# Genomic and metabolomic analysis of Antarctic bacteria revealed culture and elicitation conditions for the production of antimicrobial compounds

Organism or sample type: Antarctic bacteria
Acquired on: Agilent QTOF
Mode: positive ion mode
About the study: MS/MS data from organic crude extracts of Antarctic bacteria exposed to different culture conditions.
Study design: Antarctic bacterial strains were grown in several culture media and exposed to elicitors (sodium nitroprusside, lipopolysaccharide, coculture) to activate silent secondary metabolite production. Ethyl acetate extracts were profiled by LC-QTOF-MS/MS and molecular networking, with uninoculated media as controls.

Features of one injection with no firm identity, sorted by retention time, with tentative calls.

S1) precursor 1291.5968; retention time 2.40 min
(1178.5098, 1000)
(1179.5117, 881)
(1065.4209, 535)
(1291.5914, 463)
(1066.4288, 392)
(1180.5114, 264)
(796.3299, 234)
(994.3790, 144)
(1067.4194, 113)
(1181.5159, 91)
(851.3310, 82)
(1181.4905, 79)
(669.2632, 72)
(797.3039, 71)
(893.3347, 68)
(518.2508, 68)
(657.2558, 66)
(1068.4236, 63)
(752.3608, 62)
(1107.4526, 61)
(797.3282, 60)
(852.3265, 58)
Best ion formula, uncertain: C62H84N12NaO17+. Likely class: Peptidomimetics.

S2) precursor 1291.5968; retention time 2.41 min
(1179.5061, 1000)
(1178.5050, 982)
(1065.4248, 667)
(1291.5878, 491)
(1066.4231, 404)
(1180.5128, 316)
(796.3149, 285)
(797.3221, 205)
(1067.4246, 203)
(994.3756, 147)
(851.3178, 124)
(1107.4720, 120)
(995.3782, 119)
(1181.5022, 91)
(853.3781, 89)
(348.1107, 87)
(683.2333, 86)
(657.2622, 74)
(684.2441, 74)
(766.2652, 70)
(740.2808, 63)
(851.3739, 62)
Best ion formula, uncertain: C62H84N12NaO17+. Likely class: Peptidomimetics.

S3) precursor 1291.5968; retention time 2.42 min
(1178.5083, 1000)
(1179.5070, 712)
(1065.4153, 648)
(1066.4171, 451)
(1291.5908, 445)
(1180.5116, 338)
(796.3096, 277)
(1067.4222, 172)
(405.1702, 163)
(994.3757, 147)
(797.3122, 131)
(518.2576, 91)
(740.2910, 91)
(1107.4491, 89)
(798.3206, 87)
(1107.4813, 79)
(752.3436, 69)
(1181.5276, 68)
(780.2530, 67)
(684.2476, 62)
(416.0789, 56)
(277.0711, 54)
Best ion formula, uncertain: C62H84N12NaO17+. Likely class: Peptidomimetics.

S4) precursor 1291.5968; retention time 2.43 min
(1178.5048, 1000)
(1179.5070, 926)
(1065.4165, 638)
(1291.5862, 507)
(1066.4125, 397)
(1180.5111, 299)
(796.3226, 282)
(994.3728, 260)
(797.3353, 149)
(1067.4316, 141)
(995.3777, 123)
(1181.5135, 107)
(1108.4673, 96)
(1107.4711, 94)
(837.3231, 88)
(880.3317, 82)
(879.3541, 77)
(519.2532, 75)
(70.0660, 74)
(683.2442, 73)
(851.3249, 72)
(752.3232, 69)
Best ion formula, uncertain: C62H84N12NaO17+. Likely class: Peptidomimetics.

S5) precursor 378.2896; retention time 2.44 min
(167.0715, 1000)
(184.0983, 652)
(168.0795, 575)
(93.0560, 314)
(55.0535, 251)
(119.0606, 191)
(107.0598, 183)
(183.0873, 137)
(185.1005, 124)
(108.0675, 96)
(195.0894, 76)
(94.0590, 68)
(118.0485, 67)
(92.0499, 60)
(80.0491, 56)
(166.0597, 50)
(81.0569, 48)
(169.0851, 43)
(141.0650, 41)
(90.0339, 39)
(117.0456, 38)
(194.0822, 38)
Fragments with one fitting formula: 118.0485 C4H8NO3+, 92.0499 C6H6N+, 55.0535 C4H7+.

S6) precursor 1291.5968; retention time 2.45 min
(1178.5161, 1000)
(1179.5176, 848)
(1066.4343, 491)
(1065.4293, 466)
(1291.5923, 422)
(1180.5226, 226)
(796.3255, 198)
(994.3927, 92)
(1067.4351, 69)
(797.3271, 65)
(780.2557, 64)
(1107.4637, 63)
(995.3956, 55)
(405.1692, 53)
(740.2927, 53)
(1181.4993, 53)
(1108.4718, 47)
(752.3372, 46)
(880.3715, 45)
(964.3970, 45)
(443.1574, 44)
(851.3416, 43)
Best ion formula, uncertain: C62H84N12NaO17+. Likely class: Peptidomimetics.

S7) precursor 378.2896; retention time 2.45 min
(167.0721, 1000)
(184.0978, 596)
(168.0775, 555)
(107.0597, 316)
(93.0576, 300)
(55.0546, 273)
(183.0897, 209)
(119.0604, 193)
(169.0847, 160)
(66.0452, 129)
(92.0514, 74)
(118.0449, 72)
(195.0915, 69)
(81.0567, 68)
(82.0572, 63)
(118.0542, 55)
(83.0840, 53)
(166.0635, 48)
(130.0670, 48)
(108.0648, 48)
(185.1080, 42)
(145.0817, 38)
Fragments with one fitting formula: 83.0840 C6H11+, 55.0546 C4H7+.

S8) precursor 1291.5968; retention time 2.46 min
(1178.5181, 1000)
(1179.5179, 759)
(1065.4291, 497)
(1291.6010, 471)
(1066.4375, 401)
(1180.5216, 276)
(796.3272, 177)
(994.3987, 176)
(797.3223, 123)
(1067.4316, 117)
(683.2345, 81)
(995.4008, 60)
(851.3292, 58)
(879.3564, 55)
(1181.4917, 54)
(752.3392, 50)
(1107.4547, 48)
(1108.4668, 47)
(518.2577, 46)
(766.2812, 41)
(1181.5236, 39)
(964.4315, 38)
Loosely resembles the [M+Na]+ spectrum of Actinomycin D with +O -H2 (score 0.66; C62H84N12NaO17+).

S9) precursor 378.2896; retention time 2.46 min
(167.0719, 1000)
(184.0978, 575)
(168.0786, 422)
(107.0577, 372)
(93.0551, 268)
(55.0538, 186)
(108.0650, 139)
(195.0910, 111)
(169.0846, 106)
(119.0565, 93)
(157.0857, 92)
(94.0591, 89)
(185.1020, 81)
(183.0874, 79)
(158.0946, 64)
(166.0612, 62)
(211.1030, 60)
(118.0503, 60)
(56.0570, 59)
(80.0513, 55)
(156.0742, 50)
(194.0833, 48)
Fragments with one fitting formula: 108.0650 C3H10NO3+, 55.0538 C4H7+.

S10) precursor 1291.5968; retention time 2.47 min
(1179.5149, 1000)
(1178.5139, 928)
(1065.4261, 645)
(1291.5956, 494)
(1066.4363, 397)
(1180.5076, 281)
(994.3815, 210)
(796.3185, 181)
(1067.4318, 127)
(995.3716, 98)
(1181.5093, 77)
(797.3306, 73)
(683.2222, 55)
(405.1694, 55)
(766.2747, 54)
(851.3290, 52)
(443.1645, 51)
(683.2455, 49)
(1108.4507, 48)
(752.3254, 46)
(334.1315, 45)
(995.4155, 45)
Best ion formula, uncertain: C62H84N12NaO17+.

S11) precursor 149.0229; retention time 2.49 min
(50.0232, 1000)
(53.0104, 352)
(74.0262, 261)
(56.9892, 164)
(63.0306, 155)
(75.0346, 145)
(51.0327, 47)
Best ion formula, uncertain: C8H5O3+. Some main peaks are unassigned, so the spectrum may be mixed.

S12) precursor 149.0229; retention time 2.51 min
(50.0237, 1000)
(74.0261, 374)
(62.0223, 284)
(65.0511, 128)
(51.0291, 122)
Best ion formula, uncertain: C8H5O3+. A better scan would help confirm this. Some main peaks are unassigned, so the spectrum may be mixed.

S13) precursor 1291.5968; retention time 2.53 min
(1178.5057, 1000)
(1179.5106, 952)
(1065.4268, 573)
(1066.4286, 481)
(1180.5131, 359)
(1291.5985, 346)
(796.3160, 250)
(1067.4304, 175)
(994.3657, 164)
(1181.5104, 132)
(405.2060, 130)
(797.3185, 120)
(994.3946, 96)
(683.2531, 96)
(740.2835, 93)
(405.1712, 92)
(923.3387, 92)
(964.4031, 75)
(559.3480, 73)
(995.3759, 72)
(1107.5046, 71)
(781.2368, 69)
Best ion formula, uncertain: C62H84N12NaO17+.

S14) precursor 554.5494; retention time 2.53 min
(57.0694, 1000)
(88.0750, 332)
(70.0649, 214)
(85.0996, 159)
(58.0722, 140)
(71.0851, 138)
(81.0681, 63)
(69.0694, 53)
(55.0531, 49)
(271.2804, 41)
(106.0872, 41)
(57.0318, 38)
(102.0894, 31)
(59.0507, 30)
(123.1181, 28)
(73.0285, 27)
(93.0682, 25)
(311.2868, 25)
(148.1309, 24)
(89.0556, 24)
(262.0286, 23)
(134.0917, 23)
Best ion formula, uncertain: C35H72NO3+.

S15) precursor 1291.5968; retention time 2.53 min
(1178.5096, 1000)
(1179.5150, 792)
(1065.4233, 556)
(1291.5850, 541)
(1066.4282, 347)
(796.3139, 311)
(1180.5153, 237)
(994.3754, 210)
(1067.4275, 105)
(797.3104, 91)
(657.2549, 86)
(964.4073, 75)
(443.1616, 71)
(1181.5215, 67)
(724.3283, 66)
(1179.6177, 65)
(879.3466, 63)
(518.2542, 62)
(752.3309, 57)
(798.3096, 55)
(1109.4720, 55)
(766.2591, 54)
Best ion formula, uncertain: C62H84N12NaO17+. Likely class: Peptidomimetics.
